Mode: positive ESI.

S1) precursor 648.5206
strong (>30%): 277.2144 [C18H29O2+] 337.2713 [C21H37O3+] 613.4787 [C39H65O5+ (loss of H2O + NH3)]
medium (5-30%): 81.0694 [C6H9+] 93.0693 [C7H9+] 95.0851 [C7H11+] 107.0851 [C8H11+] 109.1006 [C8H13+] 119.0846 [C9H11+] 121.1005 [C9H13+] 123.1161 [C9H15+] 133.1002 [C10H13+] 135.1162 [C10H15+] 147.1159 [C11H15+] 149.1318 [C11H17+] 161.1317 [C12H17+] 179.1418 [C12H19O+] 259.2041 [C18H27O+] 261.2192 [C18H29O+] 335.2561 [C21H35O3+] 351.2505 [C21H35O4+] 353.2662 [C21H37O4+]
-> Best ion formula, uncertain: C39H70NO6+. tR 9.7 min. Collision energy 27.

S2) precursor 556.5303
strong (>30%): 556.5265 [C34H70NO4+ (precursor)]
medium (5-30%): 283.2613 [C18H35O2+] 300.2877 [C18H38NO2+]
weak (<5%): 89.0593 133.0852 177.1108 255.2298 [C16H31O2+] 256.2615 [C16H34NO+] 272.2567 [C16H34NO2+] 279.2305 [C18H31O2+] 311.2922 [C20H39O2+] 318.1888 318.2979 328.3192 [C20H42NO2+] 494.4890 [C32H64NO2+ (loss of C2H6O2)]
-> Best ion formula, uncertain: C34H70NO4+. Confidence 0.73. tR 9.7 min. Collision energy 27.

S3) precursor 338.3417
strong (>30%): 81.0695 [C6H9+] 83.0851 [C6H11+] 95.0851 [C7H11+] 97.1007 [C7H13+] 109.1007 [C8H13+] 111.1163 [C8H15+] 121.1004 [C9H13+] 135.1160 [C10H15+] 149.1315 [C11H17+ (loss of C11H27NO)] 303.3025 [C22H39+ (loss of H2O + NH3)] 338.3395 [C22H44NO+ (precursor)]
medium (5-30%): 93.0696 [C7H9+] 100.0753 [C5H10NO+] 107.0851 [C8H11+] 111.0801 [C7H11O+] 114.0906 [C6H12NO+] 123.1163 [C9H15+] 125.0954 [C8H13O+] 128.1065 [C7H14NO+] 139.1107 [C9H15O+ (loss of C13H29N)] 163.1475 [C12H19+ (loss of C10H25NO)] 321.3128 [C22H41O+ (loss of NH3)]
-> Likely formula C22H43NO ([M+H]+, ion C22H44NO+). Class: Fatty Acyls. Confidence 0.97. tR 9.7 min. Collision energy 27.

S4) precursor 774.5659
strong (>30%): 184.0721 [C5H15NO4P+]
weak (<5%): 86.0958 574.4875 774.5596 [C42H81NO9P+ (precursor)]
-> Probably PC 34:2;O, C42H80NO9P, as [M+H]+. Confidence 0.85. tR 9.7 min. Collision energy 27.

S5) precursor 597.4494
strong (>30%): 317.2065 [C18H30NaO3+] 319.2221 [C18H32NaO3+] 597.4448 [C36H62NaO5+ (precursor)]
medium (5-30%): 279.2302 [C18H31O2+] 315.1906 [C18H28NaO3+]
weak (<5%): 81.0693 [C6H9+] 95.0850 [C7H11+] 109.1006 123.1158 167.0670 [C7H12NaO3+] 261.2194 280.2332 281.2354 317.2280 321.2366 338.2743
-> Likely formula C36H62O5 ([M+Na]+, ion C36H62NaO5+). This ion alone may not settle the call. Confidence 0.79. tR 9.7 min. Collision energy 27.

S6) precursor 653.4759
strong (>30%): 653.4705 [C39H66NaO6+ (precursor)]
medium (5-30%): 317.2067 [C18H30NaO3+] 337.2713 [C21H37O3+] 338.2750 373.2323 [C21H34NaO4+] 600.5042
weak (<5%): 81.0693 [C6H9+] 95.0848 [C7H11+] 109.1005 [C8H13+] 121.1003 [C9H13+] 130.0490 135.1156 [C10H15+] 147.0753 261.2199 [C18H29O+] 264.2378 319.2220 [C18H32NaO3+] 335.2552 336.2600 339.2874 [C21H39O3+] 340.2896 617.5101 618.5112
-> Best ion formula, uncertain: C39H66NaO6+. This ion alone may not settle the call. Confidence 0.84. tR 9.8 min. Collision energy 27.

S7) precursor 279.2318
strong (>30%): 81.0695 [C6H9+ (loss of C12H22O2)] 95.0851 [C7H11+ (loss of C11H20O2)] 149.0224
medium (5-30%): 79.0537 [C6H7+] 80.9473 93.0695 [C7H9+ (loss of C11H22O2)] 105.0692 [C8H9+ (loss of C10H22O2)] 107.0849 [C8H11+ (loss of C10H20O2)] 109.1007 [C8H13+ (loss of C10H18O2)] 121.1005 [C9H13+ (loss of C9H18O2)] 123.1161 [C9H15+ (loss of C9H16O2)] 133.1003 [C10H13+ (loss of C8H18O2)] 135.1161 [C10H15+ (loss of C8H16O2)] 137.1317 [C10H17+ (loss of C8H14O2)] 145.1002 [C11H13+ (loss of C7H18O2)] 149.1314 [C11H17+ (loss of C7H14O2)] 159.1156 173.1313 279.2301 [C18H31O2+ (precursor)]
weak (<5%): 83.0850 [C6H11+ (loss of C12H20O2)] 131.0848 147.1155 [C11H15+ (loss of C7H16O2)]
-> Composition C18H31O2+; not identified further. May be an in-source fragment. Confidence 1.00. tR 9.7 min. Collision energy 27.

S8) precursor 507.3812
strong (>30%): 447.3567 [C30H48NaO+ (loss of C2H4O2)] 507.3768 [C32H52NaO3+ (precursor)]
medium (5-30%): 81.0694 [C6H9+] 95.0849 [C7H11+] 121.1003 [C9H13+] 207.1001 [C12H15O3+] 208.1035
weak (<5%): 109.1004 [C8H13+] 121.1302 123.1159 207.0904 246.7306 323.9286 343.8672 377.6749 397.0505 406.9029
-> Likely formula C32H52O3 ([M+Na]+, ion C32H52NaO3+). Class: Prenol lipids. Confidence 0.79. tR 9.6 min. Collision energy 27.

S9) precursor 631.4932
strong (>30%): 349.2325 [C19H34NaO4+] 631.4865 [C37H68NaO6+ (precursor)]
medium (5-30%): 206.1890 249.1444 [C13H22NaO3+] 277.2143 [C18H29O2+] 337.2720 [C21H37O3+] 613.4798
weak (<5%): 81.0694 95.0850 109.1006 121.1002 133.1002 135.1158 147.1157 148.8417 148.8519 151.1106 [C10H15O+] 161.1316 179.1417 [C12H19O+] 351.2496 [C19H36NaO4+] 472.4480
-> Likely formula C37H68O6 ([M+Na]+, ion C37H68NaO6+). This scan alone may not settle the call. Confidence 0.91. tR 9.8 min. Collision energy 27.

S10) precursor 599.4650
strong (>30%): 599.4608 [C36H64NaO5+ (precursor)]
medium (5-30%): 319.2224 [C18H32NaO3+]
weak (<5%): 95.0852 [C7H11+] 317.2067 [C18H30NaO3+]
-> Best ion formula, uncertain: C36H64NaO5+. This ion alone may not settle the call. Confidence 0.88. tR 9.7 min. Collision energy 27.

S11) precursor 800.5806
strong (>30%): 184.0721 [C5H15NO4P+]
weak (<5%): 86.0960 600.5023 800.5747 [C44H83NO9P+ (precursor)]
-> Tentatively the lipid PC 36:3;O (C44H82NO9P, [M+H]+). Confidence 0.64. tR 9.7 min. Collision energy 27.

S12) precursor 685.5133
strong (>30%): 685.5079 [C39H70N2NaO6+ (precursor)]
medium (5-30%): 429.2695 [C23H38N2NaO4+] 668.4823 [C39H67NNaO6+ (loss of NH3)]
weak (<5%): 133.1004 [C10H13+] 134.1035 151.0468 [C5H8N2NaO2+] 152.0310 [C5H7NNaO3+] 169.0573 [C5H10N2NaO3+] 184.0719 [C10H11NNaO+] 347.2169 403.2534 [C21H36N2NaO4+] 412.2421 [C23H35NNaO4+] 538.4562 [C34H61NNaO2+ (loss of C5H9NO4)] 557.4525 640.4893 [C38H67NNaO5+ (loss of CH3NO)]
-> Likely formula C39H70N2O6 ([M+Na]+, ion C39H70N2NaO6+). Confidence 0.83. tR 9.6 min. Collision energy 27.
Possible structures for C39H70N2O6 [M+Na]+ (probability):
CCCCCC=CCC=CC(CCCCCCC(=O)NC(CCC(N)=O)C(=O)O)OC(=O)CCCCCCCCCCCCCCC (in silico) (0.11)
something else (0.89)

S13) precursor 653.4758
strong (>30%): 653.4712 [C39H66NaO6+ (precursor)]
medium (5-30%): 317.2066 [C18H30NaO3+] 373.2325 [C21H34NaO4+]
weak (<5%): 319.2221 [C18H32NaO3+] 335.2563 337.2717 [C21H37O3+] 338.2755 339.2869 [C21H39O3+] 375.2486 [C21H36NaO4+] 600.5014
-> Best ion formula, uncertain: C39H66NaO6+. tR 9.7 min. Collision energy 27.

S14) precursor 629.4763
strong (>30%): 349.2325 [C19H34NaO4+] 629.4707 [C37H66NaO6+ (precursor)]
medium (5-30%): 209.1131 [C10H18NaO3+] 249.1446 [C13H22NaO3+] 347.2166 [C19H32NaO4+] 549.3860
weak (<5%): 89.0589 109.1447 118.0853 133.0847 148.8248 148.8344 148.8441 148.8531 148.8630 293.2071 [C16H30NaO3+] 313.2700 319.2224 [C18H32NaO3+] 321.2369 331.2226 [C19H32NaO3+] 414.9527 594.5075
-> Best ion formula, uncertain: C37H66NaO6+. tR 9.7 min. Collision energy 27.

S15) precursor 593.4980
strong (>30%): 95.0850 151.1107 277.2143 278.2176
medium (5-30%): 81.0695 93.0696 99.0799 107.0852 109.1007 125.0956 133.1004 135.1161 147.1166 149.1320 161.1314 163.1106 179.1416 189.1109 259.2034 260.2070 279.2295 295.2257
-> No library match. No formula scored well. Fragments with one fitting formula: 163.1106 C11H15O+, 161.1314 C12H17+, 151.1107 C10H15O+, 149.1320 C11H17+, 147.1166 C11H15+, 135.1161 C10H15+, 133.1004 C10H13+, 125.0956 C8H13O+, 109.1007 C8H13+, 107.0852 C8H11+, 99.0799 C6H11O+, 95.0850 C7H11+, 93.0696 C7H9+, 81.0695 C6H9+. tR 9.7 min. Collision energy 27.

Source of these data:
Organism: Helicoverpa armigera
MS platform: Thermo Fusion Tribrid Orbitrap
Time: mid response (12-24 h)
Method: positive mode
Medium: artificial diet
Material: whole larvae
Treatment: artificial diet (control)
This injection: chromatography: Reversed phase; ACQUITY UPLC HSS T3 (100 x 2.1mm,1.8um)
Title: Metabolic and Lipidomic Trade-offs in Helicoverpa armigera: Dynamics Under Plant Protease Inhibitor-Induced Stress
